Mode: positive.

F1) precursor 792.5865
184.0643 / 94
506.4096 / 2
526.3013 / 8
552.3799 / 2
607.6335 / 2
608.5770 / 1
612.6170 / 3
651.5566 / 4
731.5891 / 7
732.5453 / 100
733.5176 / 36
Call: Tentative composition C46H83NO7P+. A better scan would help confirm this. Retention time: 20.0 min.
Peaks: 732.5453: C44H77O6P+•

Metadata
Organism: Homo sapiens
Instrument: LTQ Velos ETD
Material: blood plasma
Clinical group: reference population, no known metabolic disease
Method: LC-MS/MS lipidomics positive mode
Project: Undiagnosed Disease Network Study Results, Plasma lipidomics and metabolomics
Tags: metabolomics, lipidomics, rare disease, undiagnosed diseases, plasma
